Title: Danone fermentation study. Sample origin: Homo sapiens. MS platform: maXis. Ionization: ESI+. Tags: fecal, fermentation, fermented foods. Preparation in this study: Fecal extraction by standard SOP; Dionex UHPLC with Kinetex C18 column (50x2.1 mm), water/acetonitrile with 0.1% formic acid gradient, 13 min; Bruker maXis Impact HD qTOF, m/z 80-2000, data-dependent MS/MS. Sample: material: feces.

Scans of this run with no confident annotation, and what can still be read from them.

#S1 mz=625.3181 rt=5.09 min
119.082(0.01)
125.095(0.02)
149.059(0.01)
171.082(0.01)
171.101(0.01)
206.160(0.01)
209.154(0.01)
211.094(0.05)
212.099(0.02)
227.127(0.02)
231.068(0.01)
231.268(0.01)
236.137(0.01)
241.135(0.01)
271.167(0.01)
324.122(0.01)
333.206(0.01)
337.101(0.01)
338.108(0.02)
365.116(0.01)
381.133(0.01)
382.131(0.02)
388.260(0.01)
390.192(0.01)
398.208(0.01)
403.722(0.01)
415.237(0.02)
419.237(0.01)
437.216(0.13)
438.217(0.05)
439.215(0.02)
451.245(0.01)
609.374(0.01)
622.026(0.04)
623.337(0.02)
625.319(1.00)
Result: Tentative composition C30H50NaO12+. A better scan would help confirm this. Estimated probability 0.80.
Fragment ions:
  625.319 precursor
  451.245 C28H35O5+
  333.206 C20H29O4+
  271.167 C16H24NaO2+
  227.127 C12H19O4+
  211.094 C9H16NaO4+
  209.154 C13H21O2+
  171.101 C9H15O3+
  149.059 C9H9O2+
  125.095 C8H13O+
Ranked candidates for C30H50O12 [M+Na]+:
  CC(CC(=O)O)OC1OC(COC(=O)C(C)(C)C)C(OC(=O)C(C)(C)C)C(OC(=O)C(C)(C)C)C1OC(=O)C(C)(C)C 14%
  something else 86%

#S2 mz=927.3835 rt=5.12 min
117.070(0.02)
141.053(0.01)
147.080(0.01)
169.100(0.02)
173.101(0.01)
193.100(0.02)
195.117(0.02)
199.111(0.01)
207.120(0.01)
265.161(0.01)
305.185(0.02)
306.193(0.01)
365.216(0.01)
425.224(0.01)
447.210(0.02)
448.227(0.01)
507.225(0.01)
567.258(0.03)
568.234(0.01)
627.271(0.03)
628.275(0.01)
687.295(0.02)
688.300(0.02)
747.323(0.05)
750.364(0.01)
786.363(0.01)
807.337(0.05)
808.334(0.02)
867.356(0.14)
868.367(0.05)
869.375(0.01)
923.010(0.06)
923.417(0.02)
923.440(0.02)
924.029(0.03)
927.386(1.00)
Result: Neutral losses: C6H12O6 to 747.323. Small ions: 117.070 C9H9+.

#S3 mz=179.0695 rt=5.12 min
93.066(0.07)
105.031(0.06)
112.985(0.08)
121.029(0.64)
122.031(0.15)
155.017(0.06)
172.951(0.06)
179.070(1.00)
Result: Tentative composition C10H11O3+. Estimated probability 0.53.
Fragment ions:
  179.070 precursor
  121.029 C7H5O2+

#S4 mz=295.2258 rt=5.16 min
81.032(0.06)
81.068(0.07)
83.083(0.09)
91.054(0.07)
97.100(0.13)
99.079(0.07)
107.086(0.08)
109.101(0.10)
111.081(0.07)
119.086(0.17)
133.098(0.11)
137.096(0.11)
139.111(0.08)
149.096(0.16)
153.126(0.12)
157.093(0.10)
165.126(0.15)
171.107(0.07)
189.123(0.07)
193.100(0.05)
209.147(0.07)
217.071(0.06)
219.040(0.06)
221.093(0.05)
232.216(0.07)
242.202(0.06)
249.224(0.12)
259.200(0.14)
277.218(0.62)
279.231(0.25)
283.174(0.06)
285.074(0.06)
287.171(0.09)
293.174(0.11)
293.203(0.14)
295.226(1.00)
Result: Composition C18H31O3+; not identified further.

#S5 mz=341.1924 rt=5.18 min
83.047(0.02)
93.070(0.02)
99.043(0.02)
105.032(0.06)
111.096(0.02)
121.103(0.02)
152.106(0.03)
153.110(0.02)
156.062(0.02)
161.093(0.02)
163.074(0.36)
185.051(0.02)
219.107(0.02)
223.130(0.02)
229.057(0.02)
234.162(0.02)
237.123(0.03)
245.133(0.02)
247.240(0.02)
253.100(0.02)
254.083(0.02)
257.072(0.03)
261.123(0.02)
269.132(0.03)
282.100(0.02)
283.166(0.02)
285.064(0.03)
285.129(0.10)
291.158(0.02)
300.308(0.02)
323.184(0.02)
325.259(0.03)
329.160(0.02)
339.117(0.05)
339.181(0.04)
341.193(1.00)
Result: Neutral losses: C4H8 to 285.129. Small ions: 93.070 C7H9+. Candidate ion formulas, none certain: C13H29N2O8+ 0.26.

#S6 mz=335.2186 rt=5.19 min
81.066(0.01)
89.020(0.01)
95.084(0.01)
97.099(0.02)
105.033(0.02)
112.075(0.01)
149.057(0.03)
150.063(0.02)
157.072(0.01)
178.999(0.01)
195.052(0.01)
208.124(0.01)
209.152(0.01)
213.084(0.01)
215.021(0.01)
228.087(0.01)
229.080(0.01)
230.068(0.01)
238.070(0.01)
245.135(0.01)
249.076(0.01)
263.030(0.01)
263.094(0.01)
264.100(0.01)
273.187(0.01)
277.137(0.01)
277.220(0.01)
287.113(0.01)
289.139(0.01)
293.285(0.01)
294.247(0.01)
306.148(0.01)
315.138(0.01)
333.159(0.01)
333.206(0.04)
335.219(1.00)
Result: Tentative composition C18H32NaO4+. A better scan would help confirm this.

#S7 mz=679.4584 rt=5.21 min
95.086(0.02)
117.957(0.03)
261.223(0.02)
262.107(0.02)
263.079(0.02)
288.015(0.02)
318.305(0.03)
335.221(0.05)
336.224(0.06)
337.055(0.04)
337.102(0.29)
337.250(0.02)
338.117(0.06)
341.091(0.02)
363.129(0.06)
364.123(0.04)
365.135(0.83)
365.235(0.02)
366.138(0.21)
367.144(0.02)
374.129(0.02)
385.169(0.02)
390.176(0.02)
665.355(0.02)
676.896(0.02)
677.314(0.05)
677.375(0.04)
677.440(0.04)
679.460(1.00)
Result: Tentative composition C33H68NaO12+. This ion alone may not settle the call.

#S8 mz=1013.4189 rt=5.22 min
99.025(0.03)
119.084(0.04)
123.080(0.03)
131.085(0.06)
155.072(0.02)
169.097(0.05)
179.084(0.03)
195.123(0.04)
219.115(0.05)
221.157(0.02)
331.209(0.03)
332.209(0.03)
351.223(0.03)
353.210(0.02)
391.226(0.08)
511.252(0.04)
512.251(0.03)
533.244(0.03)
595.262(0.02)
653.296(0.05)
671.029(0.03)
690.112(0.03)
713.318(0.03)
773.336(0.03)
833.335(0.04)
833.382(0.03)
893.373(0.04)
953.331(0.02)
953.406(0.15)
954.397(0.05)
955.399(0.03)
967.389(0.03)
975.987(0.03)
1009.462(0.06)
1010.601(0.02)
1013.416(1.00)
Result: Tentative composition C46H70NaO23+. A better scan would help confirm this. Estimated probability 0.79.
Fragment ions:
  1013.416 precursor
  953.406 C46H65O21+
  893.373 C42H62NaO19+
  833.382 C39H61O19+
  653.296 C27H50NaO16+
  595.262 C26H43O15+
  391.226 C26H31O3+
  195.123 C8H19O5+
  131.085 C10H11+
  123.080 C8H11O+

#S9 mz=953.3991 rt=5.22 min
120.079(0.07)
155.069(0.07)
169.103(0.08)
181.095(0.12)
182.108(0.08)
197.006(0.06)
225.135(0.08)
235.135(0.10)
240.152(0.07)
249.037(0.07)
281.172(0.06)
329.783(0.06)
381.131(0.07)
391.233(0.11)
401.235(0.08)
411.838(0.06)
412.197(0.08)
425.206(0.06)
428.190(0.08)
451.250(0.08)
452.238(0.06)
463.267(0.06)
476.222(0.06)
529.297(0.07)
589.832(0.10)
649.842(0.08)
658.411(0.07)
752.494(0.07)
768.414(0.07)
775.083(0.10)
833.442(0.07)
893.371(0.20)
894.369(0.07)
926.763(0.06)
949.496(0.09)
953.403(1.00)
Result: Tentative composition C44H66NaO21+. A better scan would help confirm this.

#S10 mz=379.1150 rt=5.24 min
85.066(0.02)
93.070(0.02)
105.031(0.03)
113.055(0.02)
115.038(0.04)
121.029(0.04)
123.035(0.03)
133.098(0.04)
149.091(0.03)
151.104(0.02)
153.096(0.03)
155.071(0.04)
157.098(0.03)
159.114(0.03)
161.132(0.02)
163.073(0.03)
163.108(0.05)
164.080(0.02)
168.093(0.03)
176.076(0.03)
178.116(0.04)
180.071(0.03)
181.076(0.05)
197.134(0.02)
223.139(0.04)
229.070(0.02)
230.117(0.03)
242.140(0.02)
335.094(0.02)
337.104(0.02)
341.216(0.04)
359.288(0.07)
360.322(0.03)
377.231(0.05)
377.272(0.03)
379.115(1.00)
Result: Tentative composition C20H20NaO6+. A better scan would help confirm this.

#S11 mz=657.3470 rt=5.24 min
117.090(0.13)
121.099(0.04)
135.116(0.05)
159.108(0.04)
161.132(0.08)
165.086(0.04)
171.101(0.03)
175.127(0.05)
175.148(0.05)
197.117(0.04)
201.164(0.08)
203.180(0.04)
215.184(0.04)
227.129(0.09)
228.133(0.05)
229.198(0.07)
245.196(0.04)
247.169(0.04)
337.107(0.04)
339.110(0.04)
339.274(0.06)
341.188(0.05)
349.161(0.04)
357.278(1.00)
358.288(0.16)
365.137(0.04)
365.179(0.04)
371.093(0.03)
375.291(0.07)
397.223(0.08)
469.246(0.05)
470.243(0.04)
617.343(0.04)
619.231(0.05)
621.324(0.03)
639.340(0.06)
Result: Tentative composition C33H53O13+. A better scan would help confirm this. Estimated probability 0.84.
Fragment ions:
  639.340 C33H51O12+
  397.223 C21H33O7+
  375.291 C24H39O3+
  358.288 C24H38O2+•
  357.278 C24H37O2+
  341.188 C25H25O+
  337.107 C20H17O5+
  227.129 C12H19O4+
  201.164 C15H21+
  197.117 C11H17O3+
  175.148 C13H19+
  161.132 C12H17+
  135.116 C10H15+
  117.090 C6H13O2+

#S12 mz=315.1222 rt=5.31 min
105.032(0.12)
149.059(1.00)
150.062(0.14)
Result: Tentatively Diethylene glycol dibenzoate, O=C(OCCOCCOC(=O)c1ccccc1)c1ccccc1 (C18H18O5, [M+H]+). Estimated probability 0.62.
Fragment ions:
  149.059 C9H9O2+
Ranked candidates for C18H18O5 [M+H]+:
  Diethylene glycol dibenzoate, O=C(OCCOCCOC(=O)c1ccccc1)c1ccccc1 62%
  something else 38%

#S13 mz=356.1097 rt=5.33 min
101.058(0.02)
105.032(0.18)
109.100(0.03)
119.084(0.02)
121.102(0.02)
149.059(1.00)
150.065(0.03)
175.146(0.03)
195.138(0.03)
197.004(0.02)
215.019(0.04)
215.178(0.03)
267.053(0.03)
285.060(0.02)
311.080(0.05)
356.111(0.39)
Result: Candidate ion formulas, none certain: C17H19NNaO6+ 0.13.

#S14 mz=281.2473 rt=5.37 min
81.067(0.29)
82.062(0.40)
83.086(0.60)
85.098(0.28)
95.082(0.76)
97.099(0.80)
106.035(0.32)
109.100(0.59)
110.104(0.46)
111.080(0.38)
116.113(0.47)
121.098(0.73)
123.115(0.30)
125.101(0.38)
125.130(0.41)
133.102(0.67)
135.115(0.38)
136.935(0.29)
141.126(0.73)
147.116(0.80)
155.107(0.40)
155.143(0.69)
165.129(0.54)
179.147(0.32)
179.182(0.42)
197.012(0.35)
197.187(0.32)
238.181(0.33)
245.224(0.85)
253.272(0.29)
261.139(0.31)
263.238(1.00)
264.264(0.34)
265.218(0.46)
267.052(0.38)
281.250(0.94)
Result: Possibly a dimer of the ion at 141.126. Small ions: 155.143 C10H19O+, 155.107 C9H15O2+, 83.086 C6H11+.

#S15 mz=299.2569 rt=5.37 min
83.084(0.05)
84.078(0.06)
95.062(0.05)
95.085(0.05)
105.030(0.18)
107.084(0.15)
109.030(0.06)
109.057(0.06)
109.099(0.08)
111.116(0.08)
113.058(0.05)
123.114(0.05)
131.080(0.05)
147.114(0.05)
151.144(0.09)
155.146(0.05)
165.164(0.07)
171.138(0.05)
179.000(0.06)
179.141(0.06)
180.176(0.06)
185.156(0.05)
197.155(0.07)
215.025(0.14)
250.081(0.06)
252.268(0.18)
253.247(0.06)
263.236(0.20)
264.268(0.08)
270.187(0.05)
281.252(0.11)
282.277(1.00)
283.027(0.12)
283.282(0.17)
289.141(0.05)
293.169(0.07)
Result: Composition C18H35O3+; not identified further. A better scan would help confirm this. Much of the strong signal is not assigned to this ion.

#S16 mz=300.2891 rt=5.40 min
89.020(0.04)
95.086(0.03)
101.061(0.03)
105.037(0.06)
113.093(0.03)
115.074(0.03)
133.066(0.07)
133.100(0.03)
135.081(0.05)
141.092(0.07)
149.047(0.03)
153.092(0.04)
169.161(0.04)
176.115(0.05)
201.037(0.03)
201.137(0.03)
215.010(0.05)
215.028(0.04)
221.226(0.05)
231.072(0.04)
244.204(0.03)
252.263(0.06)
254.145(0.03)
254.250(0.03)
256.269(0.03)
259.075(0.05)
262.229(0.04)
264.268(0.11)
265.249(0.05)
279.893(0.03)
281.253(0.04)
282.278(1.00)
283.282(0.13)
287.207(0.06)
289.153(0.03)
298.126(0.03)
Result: C18H38NO2+; most likely C18H37NO2 as [M+H]+. No structure assigned. Estimated probability 0.89.
Fragment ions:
  282.278 C18H36NO+
  264.268 C18H34N+
  221.226 C16H29+
